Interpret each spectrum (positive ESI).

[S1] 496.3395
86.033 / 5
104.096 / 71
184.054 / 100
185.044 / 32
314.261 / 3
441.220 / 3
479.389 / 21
Composition C24H51NO7P+; not identified further. This scan alone may not settle the call. Much of the strong signal is not assigned to this ion. Elutes at 17.8 min.

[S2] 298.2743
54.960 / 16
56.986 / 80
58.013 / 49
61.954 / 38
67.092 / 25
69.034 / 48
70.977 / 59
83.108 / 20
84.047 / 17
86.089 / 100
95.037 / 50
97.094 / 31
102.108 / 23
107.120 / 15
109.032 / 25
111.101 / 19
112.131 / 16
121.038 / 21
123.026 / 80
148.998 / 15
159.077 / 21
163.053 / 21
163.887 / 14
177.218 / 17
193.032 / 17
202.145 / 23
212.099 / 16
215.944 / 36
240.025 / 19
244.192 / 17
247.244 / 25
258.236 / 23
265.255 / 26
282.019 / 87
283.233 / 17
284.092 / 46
Tentative composition C18H36NO2+. Much of the strong signal is not assigned to this ion. Elutes at 17.8 min.

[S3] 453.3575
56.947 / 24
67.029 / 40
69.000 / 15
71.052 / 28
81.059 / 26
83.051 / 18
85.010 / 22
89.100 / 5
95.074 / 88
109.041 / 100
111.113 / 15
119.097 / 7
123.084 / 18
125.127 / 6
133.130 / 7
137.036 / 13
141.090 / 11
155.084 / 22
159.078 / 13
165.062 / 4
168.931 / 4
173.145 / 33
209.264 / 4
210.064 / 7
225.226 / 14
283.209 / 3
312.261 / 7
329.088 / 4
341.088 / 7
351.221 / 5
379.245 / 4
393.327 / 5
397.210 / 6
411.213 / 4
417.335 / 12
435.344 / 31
Tentative composition C27H49O5+. Elutes at 17.8 min.

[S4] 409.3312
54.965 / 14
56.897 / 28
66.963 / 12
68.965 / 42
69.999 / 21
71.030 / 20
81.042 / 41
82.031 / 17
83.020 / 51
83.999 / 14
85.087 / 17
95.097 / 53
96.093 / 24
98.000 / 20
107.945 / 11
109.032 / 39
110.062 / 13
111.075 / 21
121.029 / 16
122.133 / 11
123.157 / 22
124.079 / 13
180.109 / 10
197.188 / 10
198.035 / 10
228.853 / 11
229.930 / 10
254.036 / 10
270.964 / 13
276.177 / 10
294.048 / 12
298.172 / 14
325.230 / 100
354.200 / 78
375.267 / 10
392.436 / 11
Composition C25H45O4+; not identified further. This scan alone may not settle the call. Much of the strong signal is not assigned to this ion. Elutes at 17.8 min.

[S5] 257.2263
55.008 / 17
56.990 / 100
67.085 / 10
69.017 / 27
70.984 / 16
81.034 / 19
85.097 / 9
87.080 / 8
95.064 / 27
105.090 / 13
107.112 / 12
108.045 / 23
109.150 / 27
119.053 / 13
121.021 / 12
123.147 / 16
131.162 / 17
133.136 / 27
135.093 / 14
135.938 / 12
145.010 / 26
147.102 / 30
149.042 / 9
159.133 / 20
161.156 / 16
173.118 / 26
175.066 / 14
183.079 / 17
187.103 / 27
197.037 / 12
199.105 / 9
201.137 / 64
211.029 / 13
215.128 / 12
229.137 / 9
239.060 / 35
Not annotated. Elutes at 17.8 min.

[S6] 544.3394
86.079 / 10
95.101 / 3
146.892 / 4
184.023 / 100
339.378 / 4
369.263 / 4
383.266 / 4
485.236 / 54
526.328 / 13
Tentative composition C26H52NNaO7P+. This ion alone may not settle the call. Elutes at 17.8 min.

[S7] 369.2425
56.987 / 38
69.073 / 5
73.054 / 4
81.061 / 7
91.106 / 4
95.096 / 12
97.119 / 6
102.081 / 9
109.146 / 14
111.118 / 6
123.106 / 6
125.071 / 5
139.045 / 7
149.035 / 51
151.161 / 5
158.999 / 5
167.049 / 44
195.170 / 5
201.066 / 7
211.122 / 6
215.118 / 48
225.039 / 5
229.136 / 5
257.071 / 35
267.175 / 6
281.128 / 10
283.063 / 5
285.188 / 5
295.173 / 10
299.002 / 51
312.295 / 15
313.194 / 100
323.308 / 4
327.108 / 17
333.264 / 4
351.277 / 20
Tentative composition C24H33O3+. Elutes at 17.8 min.

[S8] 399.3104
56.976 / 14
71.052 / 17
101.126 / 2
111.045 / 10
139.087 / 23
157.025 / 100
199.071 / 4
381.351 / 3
Tentative composition C23H43O5+. This scan alone may not settle the call. Much of the strong signal is not assigned to this ion. Elutes at 17.8 min.

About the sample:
Organism: Homo sapiens
MS platform: Orbitrap Eclipse
Method: MS/MS in quadrupole linear ion trap
Material: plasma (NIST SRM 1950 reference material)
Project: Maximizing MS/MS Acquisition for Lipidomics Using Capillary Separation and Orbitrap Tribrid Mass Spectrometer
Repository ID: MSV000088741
